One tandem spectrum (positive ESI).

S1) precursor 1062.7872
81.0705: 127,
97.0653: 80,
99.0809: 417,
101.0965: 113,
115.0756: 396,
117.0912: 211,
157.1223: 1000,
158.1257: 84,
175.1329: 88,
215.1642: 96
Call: Best ion formula, uncertain: C54H112NO18+. Another ion of the same compound would help confirm this. RT = 6.0 min.
Peaks:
m/z 215.1642 C12H23O3+
m/z 175.1329 C9H19O3+
m/z 157.1223 C9H17O2+
m/z 117.0912 C6H13O2+
m/z 115.0756 C6H11O2+
m/z 101.0965 C6H13O+
m/z 99.0809 C6H11O+
m/z 97.0653 C6H9O+
m/z 81.0705 C6H9+

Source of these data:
Listed for the study as a whole: Homo sapiens, environmental samples
MS platform: Orbitrap (Q-Exactive)
Preparation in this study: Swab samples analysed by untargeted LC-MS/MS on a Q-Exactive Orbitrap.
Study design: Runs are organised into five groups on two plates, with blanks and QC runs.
This injection: material: swab
